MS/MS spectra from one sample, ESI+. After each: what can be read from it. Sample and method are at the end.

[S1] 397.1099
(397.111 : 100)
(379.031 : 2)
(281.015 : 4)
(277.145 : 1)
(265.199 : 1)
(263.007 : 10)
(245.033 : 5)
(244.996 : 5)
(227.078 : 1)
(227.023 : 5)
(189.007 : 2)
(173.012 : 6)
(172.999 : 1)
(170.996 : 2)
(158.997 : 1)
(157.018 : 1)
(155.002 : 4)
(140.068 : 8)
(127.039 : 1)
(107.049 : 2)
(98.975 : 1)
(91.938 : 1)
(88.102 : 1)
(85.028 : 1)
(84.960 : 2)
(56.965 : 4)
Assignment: By mass alone: 127.039 C6H7O3+, 85.028 C4H5O2+. Eluted at 0.8 min.

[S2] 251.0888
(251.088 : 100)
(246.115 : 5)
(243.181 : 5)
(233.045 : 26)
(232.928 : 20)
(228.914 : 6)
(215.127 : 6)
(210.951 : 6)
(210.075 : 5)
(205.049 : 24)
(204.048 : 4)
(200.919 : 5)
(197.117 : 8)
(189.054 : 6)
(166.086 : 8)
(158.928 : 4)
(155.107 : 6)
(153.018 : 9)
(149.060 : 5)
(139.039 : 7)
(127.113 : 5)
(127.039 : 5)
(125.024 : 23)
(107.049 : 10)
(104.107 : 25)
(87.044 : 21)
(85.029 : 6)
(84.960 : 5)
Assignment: Tentative composition C11H16NaO5+. Another ion of the same compound would help confirm this. Eluted at 0.9 min.

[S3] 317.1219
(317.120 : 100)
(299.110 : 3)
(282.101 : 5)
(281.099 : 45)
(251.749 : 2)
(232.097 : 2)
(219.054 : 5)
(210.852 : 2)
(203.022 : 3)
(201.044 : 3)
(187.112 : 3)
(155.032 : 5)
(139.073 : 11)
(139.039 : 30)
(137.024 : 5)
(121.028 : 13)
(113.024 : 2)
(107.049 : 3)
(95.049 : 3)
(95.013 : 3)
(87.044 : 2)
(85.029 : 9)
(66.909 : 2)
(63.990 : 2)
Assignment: By mass alone: 107.049 C7H7O+, 95.049 C6H7O+, 95.013 C5H3O2+, 87.044 C4H7O2+, 85.029 C4H5O2+. Candidate ion formulas, none certain: C12H22NaO8+ (score 0.09, explains 74%). Eluted at 0.8 min.

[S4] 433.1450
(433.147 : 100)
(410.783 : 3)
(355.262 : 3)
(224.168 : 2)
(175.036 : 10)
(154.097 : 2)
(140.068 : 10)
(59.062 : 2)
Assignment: Tentative composition C20H26NaO9+. Another ion of the same compound would help confirm this. Eluted at 0.9 min.

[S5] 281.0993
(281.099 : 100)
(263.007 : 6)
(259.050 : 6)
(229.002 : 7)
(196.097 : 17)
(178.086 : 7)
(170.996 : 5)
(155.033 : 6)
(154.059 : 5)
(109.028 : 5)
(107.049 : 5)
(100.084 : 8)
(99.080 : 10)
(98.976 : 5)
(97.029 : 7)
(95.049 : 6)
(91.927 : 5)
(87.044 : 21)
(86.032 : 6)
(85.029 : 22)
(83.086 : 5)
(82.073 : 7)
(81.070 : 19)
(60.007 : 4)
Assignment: Tentative composition C12H18NaO6+. Eluted at 0.8 min.
Annotated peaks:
  281.099: C12H18NaO6+ (precursor)
  155.033: C7H7O4+
  109.028: C6H5O2+
  107.049: C7H7O+
  99.080: C6H11O+
  97.029: C5H5O2+
  95.049: C6H7O+
  87.044: C4H7O2+
  85.029: C4H5O2+
  83.086: C6H11+
  81.070: C6H9+

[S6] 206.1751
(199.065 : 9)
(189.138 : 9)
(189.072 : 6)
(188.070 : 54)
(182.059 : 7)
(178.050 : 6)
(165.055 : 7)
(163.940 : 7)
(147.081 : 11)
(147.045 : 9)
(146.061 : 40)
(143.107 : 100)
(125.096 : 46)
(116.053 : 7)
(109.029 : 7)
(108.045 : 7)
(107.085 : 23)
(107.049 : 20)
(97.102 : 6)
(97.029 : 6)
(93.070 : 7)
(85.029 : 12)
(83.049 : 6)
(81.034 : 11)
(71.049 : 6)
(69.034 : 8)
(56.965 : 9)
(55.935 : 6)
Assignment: Tentative composition C10H24NO3+. Eluted at 0.9 min.
Structure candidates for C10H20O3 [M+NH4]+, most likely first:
  methyl 7-ethoxyheptanoate, CCOCCCCCCC(=O)OC 0.10
  ethyl (4S,5R)-6-hydroxy-4,5-dimethylhexanoate, CCOC(=O)CCC(C)C(C)CO 0.07
  r-ethyl-3-hydroxyoctanoate, CCCCCC(O)CC(=O)OCC 0.06
  none of these 0.77
Annotated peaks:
  143.107: C8H15O2+ (C2H9NO lost)
  125.096: C8H13O+ (C2H11NO2 lost)
  107.085: C8H11+ (C2H13NO3 lost)
  97.102: C7H13+
  93.070: C7H9+
  85.029: C4H5O2+
  83.049: C5H7O+
  81.034: C5H5O+
  71.049: C4H7O+
  69.034: C4H5O+

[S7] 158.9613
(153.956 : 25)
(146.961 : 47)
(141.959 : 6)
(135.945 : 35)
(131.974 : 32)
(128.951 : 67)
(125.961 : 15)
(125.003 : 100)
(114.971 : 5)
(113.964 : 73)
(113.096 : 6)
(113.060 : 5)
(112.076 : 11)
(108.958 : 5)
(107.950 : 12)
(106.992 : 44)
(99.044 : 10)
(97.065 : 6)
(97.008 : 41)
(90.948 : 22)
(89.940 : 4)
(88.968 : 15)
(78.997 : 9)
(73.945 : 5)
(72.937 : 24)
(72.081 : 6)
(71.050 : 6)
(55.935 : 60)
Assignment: Likely inorganic or metal-containing ion. Eluted at 0.8 min.

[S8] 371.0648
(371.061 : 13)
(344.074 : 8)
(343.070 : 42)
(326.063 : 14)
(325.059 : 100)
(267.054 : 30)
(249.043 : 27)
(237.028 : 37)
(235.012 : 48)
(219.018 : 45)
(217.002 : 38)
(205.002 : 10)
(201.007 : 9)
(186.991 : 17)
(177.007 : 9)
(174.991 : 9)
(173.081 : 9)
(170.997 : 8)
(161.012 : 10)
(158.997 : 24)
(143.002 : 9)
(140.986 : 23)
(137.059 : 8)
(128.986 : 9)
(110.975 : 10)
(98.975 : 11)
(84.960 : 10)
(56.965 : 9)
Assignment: Likely metal adduct ion. Eluted at 0.9 min.

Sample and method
Sample origin: Mus musculus
Mass spectrometer: Q Exactive
Preparation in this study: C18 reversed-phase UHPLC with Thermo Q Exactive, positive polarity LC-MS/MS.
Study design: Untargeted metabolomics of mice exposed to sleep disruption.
Strain: C57BL/6N
Method: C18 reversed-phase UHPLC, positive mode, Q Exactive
Treatment: sleep disruption (group not specified)
Dataset: ONR MouseStudy
Repository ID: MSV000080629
